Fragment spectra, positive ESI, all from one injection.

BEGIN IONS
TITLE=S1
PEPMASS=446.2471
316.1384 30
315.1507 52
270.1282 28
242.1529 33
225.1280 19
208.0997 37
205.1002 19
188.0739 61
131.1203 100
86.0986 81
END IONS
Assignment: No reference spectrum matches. Formula: undetermined. Low-mass fragments fit 131.1203 C6H15N2O+, 86.0986 C5H12N+. Observed at 3.3 min.

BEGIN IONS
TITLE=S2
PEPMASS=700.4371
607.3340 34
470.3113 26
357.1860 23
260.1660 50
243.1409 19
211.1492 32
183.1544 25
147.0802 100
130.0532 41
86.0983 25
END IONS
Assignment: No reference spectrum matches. Formula: undetermined. Low-mass fragments fit 86.0983 C5H12N+. Observed at 4.4 min.

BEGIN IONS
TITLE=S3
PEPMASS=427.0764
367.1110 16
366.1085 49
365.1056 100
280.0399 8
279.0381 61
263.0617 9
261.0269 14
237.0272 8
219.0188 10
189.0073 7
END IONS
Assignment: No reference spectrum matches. Ranked ion formulas (unconfirmed): C18H21Cl2N4O2S+ 0.19. Observed at 0.2 min.

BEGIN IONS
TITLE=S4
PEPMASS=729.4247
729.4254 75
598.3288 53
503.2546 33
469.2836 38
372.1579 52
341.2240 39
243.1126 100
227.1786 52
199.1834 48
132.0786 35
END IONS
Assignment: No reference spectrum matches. Ranked ion formulas (unconfirmed): C42H57N4O7+ 0.08. Observed at 3.3 min.

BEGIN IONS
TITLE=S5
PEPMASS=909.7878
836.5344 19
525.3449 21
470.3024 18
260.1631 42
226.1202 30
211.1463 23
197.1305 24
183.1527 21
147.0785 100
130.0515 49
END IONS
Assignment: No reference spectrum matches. Formula: undetermined. Observed at 5.0 min.

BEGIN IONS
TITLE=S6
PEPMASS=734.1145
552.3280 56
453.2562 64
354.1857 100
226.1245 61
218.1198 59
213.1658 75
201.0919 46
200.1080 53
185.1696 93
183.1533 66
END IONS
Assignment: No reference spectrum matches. Formula: undetermined. Observed at 3.8 min.

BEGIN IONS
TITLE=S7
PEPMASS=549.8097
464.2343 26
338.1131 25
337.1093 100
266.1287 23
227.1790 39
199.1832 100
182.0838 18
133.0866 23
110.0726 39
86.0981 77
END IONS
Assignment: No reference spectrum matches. Formula: undetermined. Low-mass fragments fit 86.0981 C5H12N+. Observed at 3.2 min.

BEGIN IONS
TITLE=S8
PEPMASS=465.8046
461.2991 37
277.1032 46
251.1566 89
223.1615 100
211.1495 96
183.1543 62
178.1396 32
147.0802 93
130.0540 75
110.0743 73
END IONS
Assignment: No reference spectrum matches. Formula: undetermined. Observed at 4.0 min.

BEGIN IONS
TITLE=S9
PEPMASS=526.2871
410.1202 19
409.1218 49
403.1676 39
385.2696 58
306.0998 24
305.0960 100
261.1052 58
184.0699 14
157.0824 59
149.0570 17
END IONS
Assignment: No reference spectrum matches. Formula: undetermined. Precursor loses C2H8NO4P to 385.2696. Observed at 6.3 min.

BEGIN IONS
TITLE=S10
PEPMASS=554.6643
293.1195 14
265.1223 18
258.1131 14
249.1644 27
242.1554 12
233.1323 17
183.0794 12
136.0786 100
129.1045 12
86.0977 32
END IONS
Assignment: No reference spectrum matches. Formula: undetermined. Low-mass fragments fit 129.1045 C6H13N2O+, 86.0977 C5H12N+. Observed at 3.5 min.

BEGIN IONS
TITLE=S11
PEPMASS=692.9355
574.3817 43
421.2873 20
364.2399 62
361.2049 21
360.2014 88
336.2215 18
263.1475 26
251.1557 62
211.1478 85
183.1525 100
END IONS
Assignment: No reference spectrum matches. Formula: undetermined. Observed at 4.8 min.

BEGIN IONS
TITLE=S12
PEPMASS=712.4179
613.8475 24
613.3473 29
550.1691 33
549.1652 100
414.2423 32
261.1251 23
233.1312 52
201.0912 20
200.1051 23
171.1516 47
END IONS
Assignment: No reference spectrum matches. Formula: undetermined. Observed at 3.2 min.

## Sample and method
Organism: Homo sapiens
Acquired on: maXis
Preparation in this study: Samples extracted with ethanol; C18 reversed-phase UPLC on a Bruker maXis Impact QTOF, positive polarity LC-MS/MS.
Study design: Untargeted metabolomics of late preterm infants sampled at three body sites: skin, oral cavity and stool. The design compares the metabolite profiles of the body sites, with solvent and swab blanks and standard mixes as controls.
Clinical group: healthy late preterm infant
Material: oral cavity swab
Method: C18 RP-UPLC maXis Impact positive mode
